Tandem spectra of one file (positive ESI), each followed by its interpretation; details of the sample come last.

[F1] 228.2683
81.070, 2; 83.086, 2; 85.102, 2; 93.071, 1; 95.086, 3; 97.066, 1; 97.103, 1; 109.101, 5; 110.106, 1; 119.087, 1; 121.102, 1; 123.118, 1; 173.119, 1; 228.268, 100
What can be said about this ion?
Ion formula C15H34N+; adduct and structure open. RT 5.2 min.

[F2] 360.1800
105.034, 45 [C7H5O+]; 106.037, 4; 163.075, 100 [C10H11O2+]; 164.078, 13
What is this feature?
[M+NH4]+ of C20H22O5; best candidate, uncertain: Di(propylene glycol) dibenzoate, CC(COCC(C)OC(=O)c1ccccc1)OC(=O)c1ccccc1. Class: Benzene and substituted derivatives. Estimated probability 0.63. RT 5.3 min.
Structure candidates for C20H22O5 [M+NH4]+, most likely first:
0.63 Di(propylene glycol) dibenzoate, CC(COCC(C)OC(=O)c1ccccc1)OC(=O)c1ccccc1
0.14 2-(2-benzoyloxypropoxy)propyl benzoate, CC(COC(=O)c1ccccc1)OCC(C)OC(=O)c1ccccc1
0.06 2-(1-benzoyloxypropan-2-yloxy)propyl benzoate, CC(COC(=O)c1ccccc1)OC(C)COC(=O)c1ccccc1
0.04 3-(3-benzoyloxypropoxy)propyl benzoate, O=C(OCCCOCCCOC(=O)c1ccccc1)c1ccccc1
0.13 not listed

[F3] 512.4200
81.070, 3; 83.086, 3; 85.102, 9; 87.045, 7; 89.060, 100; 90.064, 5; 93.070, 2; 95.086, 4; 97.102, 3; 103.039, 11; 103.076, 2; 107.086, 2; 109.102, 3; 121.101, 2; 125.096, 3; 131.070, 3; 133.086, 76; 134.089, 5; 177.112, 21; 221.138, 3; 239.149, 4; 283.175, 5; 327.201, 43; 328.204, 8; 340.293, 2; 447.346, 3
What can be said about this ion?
Low-mass fragments fit 133.086 C6H13O3+, 103.039 C4H7O3+, 89.060 C4H9O2+, 87.045 C4H7O2+, 85.102 C6H13+. Possible markers: 133.086 (polyethylene glycol unit), 89.060 (polyethylene glycol unit). RT 5.4 min.

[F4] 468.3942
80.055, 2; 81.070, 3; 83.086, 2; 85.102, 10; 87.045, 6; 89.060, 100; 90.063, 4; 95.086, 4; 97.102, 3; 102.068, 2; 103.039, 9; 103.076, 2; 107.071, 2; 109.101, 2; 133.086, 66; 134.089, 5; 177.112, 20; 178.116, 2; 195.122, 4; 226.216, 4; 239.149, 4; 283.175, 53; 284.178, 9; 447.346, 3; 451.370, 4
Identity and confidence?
Low-mass fragments fit 133.086 C6H13O3+, 103.039 C4H7O3+, 89.060 C4H9O2+, 87.045 C4H7O2+, 85.102 C6H13+. Possible markers: 133.086 (polyethylene glycol unit), 89.060 (polyethylene glycol unit). RT 5.4 min.

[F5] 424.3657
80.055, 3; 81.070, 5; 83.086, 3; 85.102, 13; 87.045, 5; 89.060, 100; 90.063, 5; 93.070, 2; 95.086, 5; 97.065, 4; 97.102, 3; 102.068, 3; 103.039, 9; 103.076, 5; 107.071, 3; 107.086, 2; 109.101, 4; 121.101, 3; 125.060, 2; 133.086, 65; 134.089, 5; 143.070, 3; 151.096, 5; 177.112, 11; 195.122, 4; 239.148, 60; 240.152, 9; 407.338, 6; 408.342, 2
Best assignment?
Low-mass fragments fit 133.086 C6H13O3+, 103.039 C4H7O3+, 95.086 C7H11+, 89.060 C4H9O2+, 87.045 C4H7O2+, 85.102 C6H13+. Possible markers: 133.086 (polyethylene glycol unit), 89.060 (polyethylene glycol unit). RT 5.4 min.

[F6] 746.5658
81.070, 2; 83.086, 4 [C6H11+]; 85.102, 23 [C6H13+]; 87.045, 14 [C4H7O2+]; 89.060, 100 [C4H9O2+]; 90.063, 4; 95.086, 2; 97.102, 6 [C7H13+]; 99.117, 4; 107.086, 2; 109.101, 2; 111.117, 4 [C8H15+]; 113.133, 3; 117.091, 11 [C6H13O2+]; 125.096, 4; 127.148, 2; 131.070, 5 [C6H11O3+]; 133.086, 68 [C6H13O3+]; 134.089, 5; 161.117, 3; 175.097, 2; 177.112, 23 [C8H17O4+]; 178.115, 2; 183.211, 2; 184.073, 2; 189.112, 3; 221.138, 5 [C10H21O5+]; 227.127, 6 [C12H19O4+]; 271.263, 3; 283.175, 2; 315.289, 3; 447.346, 4; 649.449, 9; 650.452, 4; 729.538, 3; 746.564, 5 [C37H80NO13+ (precursor)]
Identity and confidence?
[M+NH4]+ of C37H76O13; a weak lead is CCCCCCCCCCCCCOCCOCCOCCOCCOCCOCCOCCOCCOCCOCCOCCOCCO or something close to it. Estimated probability 0.51. RT 5.5 min.
Structure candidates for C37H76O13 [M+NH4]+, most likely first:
0.37 CCCCCCCCCCCCCOCCOCCOCCOCCOCCOCCOCCOCCOCCOCCOCCOCCO
0.04 CC(C)CCCCCCCCCCOCCOCCOCCOCCOCCOCCOCCOCCOCCOCCOCCOCCO
0.59 not listed

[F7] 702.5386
81.070, 2; 83.086, 4 [C6H11+]; 85.102, 26 [C6H13+]; 87.044, 12 [C4H7O2+]; 89.060, 100 [C4H9O2+]; 90.063, 4; 95.086, 2; 97.102, 5 [C7H13+]; 99.117, 4; 109.101, 2; 111.117, 4 [C8H15+]; 113.133, 3; 117.091, 11 [C6H13O2+]; 125.096, 3; 127.148, 2; 131.070, 4 [C6H11O3+]; 133.086, 71 [C6H13O3+]; 134.089, 5; 161.117, 3; 175.096, 3; 177.112, 24 [C8H17O4+]; 178.115, 2; 183.211, 3; 189.112, 3; 221.138, 5 [C10H21O5+]; 227.127, 3; 271.262, 3; 283.175, 2; 315.289, 4 [C19H39O3+]; 447.346, 4; 503.305, 2; 605.423, 4; 685.509, 5 [C35H73O12+ loss of NH3]; 686.514, 2; 702.536, 5 [C35H76NO12+ (precursor)]
What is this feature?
Ion C35H76NO12+, likely [M+NH4]+ of C35H72O12; structure open. Estimated probability 0.79. RT 5.5 min.
Structure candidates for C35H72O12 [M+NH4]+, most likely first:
0.47 CCCCCCCCCCCCCOCCOCCOCCOCCOCCOCCOCCOCCOCCOCCOCCO
0.04 CC(C)CCCCCCCCCCOCCOCCOCCOCCOCCOCCOCCOCCOCCOCCOCCO
0.49 not listed

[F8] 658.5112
83.086, 4; 85.102, 25 [C6H13+]; 87.045, 9 [C4H7O2+]; 89.060, 100 [C4H9O2+]; 90.063, 5; 97.102, 4 [C7H13+]; 99.117, 4 [C7H15+]; 111.117, 4; 113.133, 3; 117.091, 10 [C6H13O2+]; 127.148, 2; 131.070, 3; 133.086, 67 [C6H13O3+]; 134.089, 5; 161.117, 2; 175.097, 2; 177.112, 23 [C8H17O4+]; 178.115, 3; 183.211, 3; 221.138, 4 [C10H21O5+]; 271.263, 3; 315.288, 4; 447.346, 2; 459.279, 3; 641.484, 6 [C33H69O11+ loss of NH3]; 642.486, 3; 658.510, 4 [C33H72NO11+ (precursor)]
What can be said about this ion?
[M+NH4]+ of C33H68O11; a weak lead is C13-Alcohol-10-ethoxylate, CCCCCCCCCCCCCOCCOCCOCCOCCOCCOCCOCCOCCOCCOCCO or something close to it. Class: Organooxygen compounds. Estimated probability 0.52. RT 5.5 min.
Structure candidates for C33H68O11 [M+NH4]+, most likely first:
0.41 C13-Alcohol-10-ethoxylate, CCCCCCCCCCCCCOCCOCCOCCOCCOCCOCCOCCOCCOCCOCCO
0.05 CC(C)CCCCCCCCCCOCCOCCOCCOCCOCCOCCOCCOCCOCCOCCO
0.54 not listed

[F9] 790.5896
83.086, 4 [C6H11+]; 85.102, 16 [C6H13+]; 87.045, 15 [C4H7O2+]; 89.060, 100 [C4H9O2+]; 90.064, 4; 97.102, 5 [C7H13+]; 99.117, 2; 107.071, 2; 111.117, 3; 117.091, 11 [C6H13O2+]; 131.070, 4 [C6H11O3+]; 133.086, 59 [C6H13O3+]; 134.089, 4; 161.117, 2; 175.097, 3; 177.112, 20 [C8H17O4+]; 183.210, 2; 184.073, 3; 221.138, 4 [C10H21O5+]; 271.263, 4 [C17H35O2+]; 309.278, 3; 315.289, 3; 447.346, 3; 790.594, 3 [C39H84NO14+ (precursor)]
Identity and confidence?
Ion C39H84NO14+, likely [M+NH4]+ of C39H80O14; structure open. Estimated probability 0.83. RT 5.6 min.
Structure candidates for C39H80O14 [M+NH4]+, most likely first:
0.45 CCCCCCCCCCCCCOCCOCCOCCOCCOCCOCCOCCOCCOCCOCCOCCOCCOCCO
0.05 CC(C)CCCCCCCCCCOCCOCCOCCOCCOCCOCCOCCOCCOCCOCCOCCOCCOCCO
0.50 not listed

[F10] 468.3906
81.070, 12 [C6H9+]; 83.086, 9 [C6H11+]; 85.102, 20 [C6H13+]; 87.045, 12 [C4H7O2+]; 89.060, 100; 90.063, 7; 93.070, 8 [C7H9+]; 95.086, 14 [C7H11+]; 97.102, 9 [C7H13+]; 107.086, 7 [C8H11+]; 109.101, 11 [C8H13+]; 111.117, 6 [C8H15+]; 121.101, 7 [C9H13+]; 123.117, 5 [C9H15+]; 133.086, 56; 134.089, 4; 135.117, 5 [C10H15+]; 147.117, 4 [C11H15+]; 177.112, 16; 180.989, 8; 226.216, 6 [C14H28NO+]; 239.148, 6 [C10H23O6+]; 255.232, 5 [C16H31O2+]; 256.235, 7; 257.248, 6 [C16H33O2+]; 283.174, 9 [C12H27O7+]; 373.309, 5; 397.310, 15; 398.312, 6; 415.320, 44; 416.324, 18; 433.331, 18; 434.334, 7; 447.347, 6; 451.366, 15; 452.366, 5
What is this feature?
Tentative composition C24H54NO7+. A better scan would help confirm this. Estimated probability 0.73. RT 5.6 min.
Structure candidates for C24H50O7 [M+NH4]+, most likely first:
0.24 Hexaethylene glycol monododecyl ether, CCCCCCCCCCCCOCCOCCOCCOCCOCCOCCO
0.03 CCCCCCCCCCC(C)OCCOCCOCCOCCOCCOCCO (in silico)
0.73 not listed

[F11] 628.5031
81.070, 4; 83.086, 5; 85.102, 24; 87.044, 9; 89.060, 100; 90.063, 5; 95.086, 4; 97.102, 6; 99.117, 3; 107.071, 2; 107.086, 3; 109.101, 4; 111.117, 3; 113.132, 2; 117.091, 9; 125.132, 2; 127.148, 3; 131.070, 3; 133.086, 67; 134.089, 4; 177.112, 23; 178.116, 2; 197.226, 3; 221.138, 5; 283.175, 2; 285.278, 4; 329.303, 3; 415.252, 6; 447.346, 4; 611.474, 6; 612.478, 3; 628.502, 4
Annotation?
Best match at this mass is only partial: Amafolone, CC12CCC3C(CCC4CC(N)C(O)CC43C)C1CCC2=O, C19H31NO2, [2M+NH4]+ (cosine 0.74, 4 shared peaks). Low-mass fragments fit 133.086 C6H13O3+, 117.091 C6H13O2+, 97.102 C7H13+, 89.060 C4H9O2+, 87.044 C4H7O2+, 85.102 C6H13+. Possible markers: 133.086 (polyethylene glycol unit), 89.060 (polyethylene glycol unit). RT 5.7 min.

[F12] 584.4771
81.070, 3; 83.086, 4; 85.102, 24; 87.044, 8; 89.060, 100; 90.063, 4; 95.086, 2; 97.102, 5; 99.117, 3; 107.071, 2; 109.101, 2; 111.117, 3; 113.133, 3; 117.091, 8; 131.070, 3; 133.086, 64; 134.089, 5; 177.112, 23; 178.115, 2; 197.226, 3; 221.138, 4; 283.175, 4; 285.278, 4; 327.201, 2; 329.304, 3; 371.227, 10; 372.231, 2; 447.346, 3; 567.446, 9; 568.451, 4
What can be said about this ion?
Low-mass fragments fit 133.086 C6H13O3+, 117.091 C6H13O2+, 89.060 C4H9O2+, 87.044 C4H7O2+, 85.102 C6H13+. Possible markers: 133.086 (polyethylene glycol unit), 89.060 (polyethylene glycol unit). RT 5.7 min.

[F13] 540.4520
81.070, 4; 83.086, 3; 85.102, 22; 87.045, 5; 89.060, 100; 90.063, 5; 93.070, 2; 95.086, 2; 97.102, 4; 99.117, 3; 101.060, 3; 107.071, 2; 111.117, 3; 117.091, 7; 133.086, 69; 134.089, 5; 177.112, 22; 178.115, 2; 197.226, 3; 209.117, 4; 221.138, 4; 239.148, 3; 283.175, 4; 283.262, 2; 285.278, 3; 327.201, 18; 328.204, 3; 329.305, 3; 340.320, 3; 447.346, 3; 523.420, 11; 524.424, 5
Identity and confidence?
Low-mass fragments fit 133.086 C6H13O3+, 117.091 C6H13O2+, 89.060 C4H9O2+, 87.045 C4H7O2+, 85.102 C6H13+. Possible markers: 133.086 (polyethylene glycol unit), 89.060 (polyethylene glycol unit). RT 5.7 min.

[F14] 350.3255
81.070, 8 [C6H9+]; 83.087, 4; 85.102, 18 [C6H13+]; 89.060, 100; 90.064, 5; 93.071, 2; 95.086, 7 [C7H11+]; 97.103, 4; 98.985, 2; 107.071, 6 [C4H11O3+]; 109.102, 6 [C8H13+]; 111.118, 3; 121.103, 4; 123.118, 4; 133.086, 30; 135.118, 3; 151.096, 87 [C6H15O4+]; 152.102, 8; 161.135, 4; 333.302, 17; 334.306, 5; 335.301, 4
Which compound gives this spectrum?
[M+NH4]+ of C19H40O4; a weak lead is 2-[2-(2-tridecoxyethoxy)ethoxy]ethanol, CCCCCCCCCCCCCOCCOCCOCCO or something close to it. Class: Organooxygen compounds. Estimated probability 0.57. RT 5.7 min.
Structure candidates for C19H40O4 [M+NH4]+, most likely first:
0.57 2-[2-(2-tridecoxyethoxy)ethoxy]ethanol, CCCCCCCCCCCCCOCCOCCOCCO
0.43 not listed

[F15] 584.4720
83.086, 4 [C6H11+]; 85.102, 17 [C6H13+]; 87.045, 5 [C4H7O2+]; 89.060, 100 [C4H9O2+]; 90.063, 5; 97.102, 5 [C7H13+]; 111.117, 3; 117.091, 5 [C6H13O2+]; 133.086, 55 [C6H13O3+]; 134.089, 4; 177.112, 18 [C8H17O4+]; 221.138, 3; 283.175, 2; 285.278, 6 [C18H37O2+]; 329.305, 3; 371.226, 6 [C16H35O9+]; 567.446, 7 [C30H63O9+ loss of NH3]; 568.449, 3
What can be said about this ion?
[M+NH4]+ of C30H62O9; a weak lead is CCCCCCCCCCCCCCOCCOCCOCCOCCOCCOCCOCCOCCO or something close to it. Class: Organooxygen compounds. Estimated probability 0.65. RT 5.8 min.
Structure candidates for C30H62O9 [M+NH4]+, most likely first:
0.65 CCCCCCCCCCCCCCOCCOCCOCCOCCOCCOCCOCCOCCO
0.35 not listed

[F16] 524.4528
83.086, 3; 85.102, 16 [C6H13+]; 87.045, 12 [C4H7O2+]; 89.060, 100; 90.063, 7; 97.102, 5 [C7H13+]; 99.117, 3; 111.117, 3; 117.091, 4 [C6H13O2+]; 131.071, 2; 133.086, 62; 134.089, 5; 177.112, 20; 178.115, 3; 195.123, 3; 221.138, 3; 239.149, 3; 283.174, 16 [C12H27O7+]; 284.177, 2; 285.278, 6 [C18H37O2+]; 327.201, 2; 329.304, 3; 479.393, 23 [C26H55O7+ loss of C2H7N]; 480.397, 10; 509.405, 3; 524.452, 21 [C28H62NO7+ (precursor)]
Which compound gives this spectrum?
[M+NH4]+ of C28H58O7; a weak lead is CCCCCCCCCCCCCCCCOCCOCCOCCOCCOCCOCCO or something close to it. Estimated probability 0.50. RT 5.8 min.
Structure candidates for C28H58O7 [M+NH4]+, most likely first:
0.50 CCCCCCCCCCCCCCCCOCCOCCOCCOCCOCCOCCO
0.50 not listed

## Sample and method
Source given for the study: environmental samples
Mass spectrometer: Q Exactive
Preparation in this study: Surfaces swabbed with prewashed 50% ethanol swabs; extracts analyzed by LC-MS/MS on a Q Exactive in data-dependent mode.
Extract: 50% ethanol swab
Setting: roommates apartment
Material: surface swab
Project: MS Human Habitat Group 4
Repository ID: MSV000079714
